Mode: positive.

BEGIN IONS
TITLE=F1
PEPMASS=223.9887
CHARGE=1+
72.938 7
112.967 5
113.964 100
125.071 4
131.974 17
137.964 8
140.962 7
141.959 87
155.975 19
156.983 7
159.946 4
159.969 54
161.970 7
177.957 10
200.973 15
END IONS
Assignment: Reads as inorganic or metal-containing ion. Estimated probability 0.80. tR 5.2 min.

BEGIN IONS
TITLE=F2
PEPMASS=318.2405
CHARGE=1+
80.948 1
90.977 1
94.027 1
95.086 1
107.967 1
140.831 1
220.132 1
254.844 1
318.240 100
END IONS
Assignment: Composition C18H33NNaO2+; not identified further. This ion alone may not settle the call. tR 5.3 min.

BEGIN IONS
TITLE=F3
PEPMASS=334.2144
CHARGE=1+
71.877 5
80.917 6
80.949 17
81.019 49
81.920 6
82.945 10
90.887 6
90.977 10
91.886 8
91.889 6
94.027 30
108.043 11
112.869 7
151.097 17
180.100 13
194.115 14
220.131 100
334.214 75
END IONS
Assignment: Ion formula probably C18H33KNO2+. This ion alone may not settle the call. Much of the strong signal is not assigned to this ion. tR 5.3 min.

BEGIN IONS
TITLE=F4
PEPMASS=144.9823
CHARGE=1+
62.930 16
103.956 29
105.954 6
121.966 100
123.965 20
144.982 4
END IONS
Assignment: Reads as inorganic or metal-containing ion. Estimated probability 0.80. tR 5.3 min.

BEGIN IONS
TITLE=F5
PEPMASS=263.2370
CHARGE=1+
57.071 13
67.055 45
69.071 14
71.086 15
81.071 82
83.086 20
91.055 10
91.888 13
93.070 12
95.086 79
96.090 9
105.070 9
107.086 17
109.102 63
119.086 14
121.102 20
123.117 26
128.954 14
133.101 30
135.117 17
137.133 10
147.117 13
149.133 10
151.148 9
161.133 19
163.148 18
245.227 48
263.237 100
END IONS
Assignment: Composition C18H31O+; not identified further. Estimated probability 1.00. tR 5.2 min.
Peaks:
263.237: precursor
245.227: C18H29+
163.148: C12H19+
161.133: C12H17+
151.148: C11H19+
149.133: C11H17+
147.117: C11H15+
137.133: C10H17+
135.117: C10H15+
133.101: C10H13+
123.117: C9H15+
121.102: C9H13+
119.086: C9H11+
109.102: C8H13+
107.086: C8H11+
105.070: C8H9+
95.086: C7H11+
93.070: C7H9+
91.055: C7H7+
83.086: C6H11+
81.071: C6H9+
71.086: C5H11+
69.071: C5H9+
67.055: C5H7+
57.071: C4H9+

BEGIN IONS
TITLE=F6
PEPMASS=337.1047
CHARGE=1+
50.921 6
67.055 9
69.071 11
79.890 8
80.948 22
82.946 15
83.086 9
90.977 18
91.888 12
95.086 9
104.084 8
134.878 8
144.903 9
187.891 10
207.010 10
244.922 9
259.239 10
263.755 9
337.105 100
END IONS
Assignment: Ion formula probably C18H18NaO5+. A better scan would help confirm this. tR 5.2 min.

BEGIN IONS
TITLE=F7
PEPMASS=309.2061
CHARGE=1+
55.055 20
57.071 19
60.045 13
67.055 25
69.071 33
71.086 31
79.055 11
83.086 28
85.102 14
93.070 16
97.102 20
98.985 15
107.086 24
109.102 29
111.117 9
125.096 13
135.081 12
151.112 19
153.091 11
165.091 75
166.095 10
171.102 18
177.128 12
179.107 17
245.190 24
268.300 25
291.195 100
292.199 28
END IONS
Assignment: C18H29O4+; most likely C18H28O4 as [M+H]+. No structure assigned. Estimated probability 0.88. tR 5.3 min.
Peaks:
291.195: C18H27O3+
245.190: C17H25O+
179.107: C11H15O2+
177.128: C12H17O+
171.102: C9H15O3+
165.091: C10H13O2+
153.091: C9H13O2+
151.112: C10H15O+
135.081: C9H11O+
125.096: C8H13O+
111.117: C8H15+
109.102: C8H13+
107.086: C8H11+
97.102: C7H13+
93.070: C7H9+
85.102: C6H13+
83.086: C6H11+
79.055: C6H7+
71.086: C5H11+
69.071: C5H9+
67.055: C5H7+
57.071: C4H9+
55.055: C4H7+

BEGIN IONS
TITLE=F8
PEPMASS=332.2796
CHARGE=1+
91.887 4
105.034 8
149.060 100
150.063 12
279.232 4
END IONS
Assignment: Ion formula probably C18H38NO4+. tR 5.2 min.

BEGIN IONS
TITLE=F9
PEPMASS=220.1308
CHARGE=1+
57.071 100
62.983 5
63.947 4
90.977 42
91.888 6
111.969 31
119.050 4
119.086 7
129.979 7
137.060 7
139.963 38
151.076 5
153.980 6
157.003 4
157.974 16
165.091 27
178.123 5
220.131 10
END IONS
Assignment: Reads as inorganic or metal-containing ion. A better scan would help confirm this. Estimated probability 0.78. tR 5.3 min.

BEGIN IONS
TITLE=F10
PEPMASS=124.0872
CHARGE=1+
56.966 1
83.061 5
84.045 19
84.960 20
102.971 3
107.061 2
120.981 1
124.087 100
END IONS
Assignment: Ion formula probably C6H10N3+. A better scan would help confirm this. tR 5.3 min.

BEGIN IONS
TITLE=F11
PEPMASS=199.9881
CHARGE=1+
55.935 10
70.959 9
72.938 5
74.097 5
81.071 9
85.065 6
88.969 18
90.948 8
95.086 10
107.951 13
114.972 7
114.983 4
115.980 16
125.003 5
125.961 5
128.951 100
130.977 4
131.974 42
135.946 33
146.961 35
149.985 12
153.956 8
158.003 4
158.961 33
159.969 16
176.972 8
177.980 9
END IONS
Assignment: Reads as inorganic or metal-containing ion. Estimated probability 0.80. tR 5.3 min.

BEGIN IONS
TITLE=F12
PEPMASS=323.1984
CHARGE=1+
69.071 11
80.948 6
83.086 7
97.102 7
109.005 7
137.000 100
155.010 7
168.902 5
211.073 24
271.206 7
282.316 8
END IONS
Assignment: [M+H]+ of C15H31O5P; best candidate, uncertain: butyl 3-dibutoxyphosphorylpropanoate, CCCCOC(=O)CCP(=O)(OCCCC)OCCCC. Estimated probability 0.70. tR 5.3 min.
Peaks:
211.073: C7H16O5P+
155.010: C3H8O5P+
137.000: C3H6O4P+
109.005: C2H6O3P+
97.102: C7H13+
83.086: C6H11+
69.071: C5H9+
Chance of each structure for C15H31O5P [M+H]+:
butyl 3-dibutoxyphosphorylpropanoate, CCCCOC(=O)CCP(=O)(OCCCC)OCCCC (0.70)
something else (0.30)

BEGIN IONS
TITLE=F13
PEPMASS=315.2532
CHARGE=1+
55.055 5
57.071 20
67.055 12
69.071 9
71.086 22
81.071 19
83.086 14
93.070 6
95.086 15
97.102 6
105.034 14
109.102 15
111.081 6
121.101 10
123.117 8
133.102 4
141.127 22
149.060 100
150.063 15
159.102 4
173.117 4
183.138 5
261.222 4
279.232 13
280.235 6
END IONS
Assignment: Composition C18H35O4+; not identified further. Estimated probability 0.98. tR 5.2 min.
Peaks:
279.232: C18H31O2+
261.222: C18H29O+
183.138: C11H19O2+
173.117: C9H17O3+
159.102: C8H15O3+
141.127: C9H17O+
133.102: C10H13+
123.117: C9H15+
121.101: C9H13+
111.081: C7H11O+
109.102: C8H13+
105.034: C7H5O+
97.102: C7H13+
95.086: C7H11+
93.070: C7H9+
83.086: C6H11+
81.071: C6H9+
71.086: C5H11+
69.071: C5H9+
67.055: C5H7+
57.071: C4H9+
55.055: C4H7+

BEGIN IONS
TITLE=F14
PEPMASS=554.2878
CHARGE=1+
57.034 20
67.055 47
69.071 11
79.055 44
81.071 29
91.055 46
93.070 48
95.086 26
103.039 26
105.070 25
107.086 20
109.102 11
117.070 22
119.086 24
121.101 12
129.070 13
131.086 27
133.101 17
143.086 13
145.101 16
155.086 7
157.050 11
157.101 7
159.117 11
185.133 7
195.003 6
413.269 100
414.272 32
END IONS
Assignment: A weak lead: LPS 22:5, C28H46NO9P, [M+H-H2O]+. This ion alone may not settle the call. Estimated probability 0.50. tR 5.3 min.
Peaks:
413.269: C26H37O4+
185.133: C14H17+
159.117: C12H15+
157.101: C12H13+
157.050: C7H9O4+
155.086: C12H11+
145.101: C11H13+
143.086: C11H11+
133.101: C10H13+
131.086: C10H11+
129.070: C10H9+
121.101: C9H13+
119.086: C9H11+
117.070: C9H9+
109.102: C8H13+
107.086: C8H11+
105.070: C8H9+
103.039: C4H7O3+
95.086: C7H11+
93.070: C7H9+
91.055: C7H7+
81.071: C6H9+
79.055: C6H7+
69.071: C5H9+
67.055: C5H7+
57.034: C3H5O+

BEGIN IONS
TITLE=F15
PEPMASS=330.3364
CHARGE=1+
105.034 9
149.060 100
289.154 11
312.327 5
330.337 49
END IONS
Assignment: C20H44NO2+; most likely C20H40O2 as [M+NH4]+. No structure assigned. tR 5.3 min.

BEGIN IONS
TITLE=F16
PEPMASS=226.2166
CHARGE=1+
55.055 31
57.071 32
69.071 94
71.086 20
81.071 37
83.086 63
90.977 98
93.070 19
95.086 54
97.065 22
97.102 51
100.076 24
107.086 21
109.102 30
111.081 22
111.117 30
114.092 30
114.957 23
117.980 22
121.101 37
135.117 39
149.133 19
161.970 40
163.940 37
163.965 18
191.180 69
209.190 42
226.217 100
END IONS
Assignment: Composition C14H28NO+; not identified further. Estimated probability 0.99. tR 5.4 min.
Peaks:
226.217: precursor
209.190: C14H25O+
191.180: C14H23+
149.133: C11H17+
121.101: C9H13+
114.092: C6H12NO+
111.117: C8H15+
111.081: C7H11O+
109.102: C8H13+
107.086: C8H11+
100.076: C5H10NO+
97.102: C7H13+
97.065: C6H9O+
95.086: C7H11+
93.070: C7H9+
83.086: C6H11+
81.071: C6H9+
71.086: C5H11+
69.071: C5H9+
57.071: C4H9+
55.055: C4H7+

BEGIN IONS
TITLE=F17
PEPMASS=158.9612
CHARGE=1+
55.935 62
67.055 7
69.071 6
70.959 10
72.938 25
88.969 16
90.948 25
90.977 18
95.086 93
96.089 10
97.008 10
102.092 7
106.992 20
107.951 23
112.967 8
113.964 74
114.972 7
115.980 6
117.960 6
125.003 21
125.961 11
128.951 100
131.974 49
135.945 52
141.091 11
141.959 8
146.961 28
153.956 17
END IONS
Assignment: Reads as inorganic or metal-containing ion. Estimated probability 0.80. tR 5.3 min.

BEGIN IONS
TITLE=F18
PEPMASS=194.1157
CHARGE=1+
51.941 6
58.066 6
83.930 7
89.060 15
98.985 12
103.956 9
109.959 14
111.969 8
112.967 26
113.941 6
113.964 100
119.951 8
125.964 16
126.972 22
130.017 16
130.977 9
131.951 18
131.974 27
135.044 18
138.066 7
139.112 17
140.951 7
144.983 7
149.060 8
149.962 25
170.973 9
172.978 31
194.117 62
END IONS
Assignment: Reads as inorganic or metal-containing ion. A better scan would help confirm this. Estimated probability 0.78. tR 5.3 min.

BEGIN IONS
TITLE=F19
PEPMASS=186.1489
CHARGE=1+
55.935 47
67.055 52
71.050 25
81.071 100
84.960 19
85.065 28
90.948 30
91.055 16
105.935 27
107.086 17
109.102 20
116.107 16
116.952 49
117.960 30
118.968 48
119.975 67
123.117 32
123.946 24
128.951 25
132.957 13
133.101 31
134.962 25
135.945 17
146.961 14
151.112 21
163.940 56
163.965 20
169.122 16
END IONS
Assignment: C10H20NO2+; most likely C10H16O2 as [M+NH4]+. No structure assigned. Much of the strong signal is not assigned to this ion. tR 5.3 min.

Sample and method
Organism: Homo sapiens
Mass spectrometer: Q Exactive
Study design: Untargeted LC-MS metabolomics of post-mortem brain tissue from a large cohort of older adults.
Material: brain tissue
Study: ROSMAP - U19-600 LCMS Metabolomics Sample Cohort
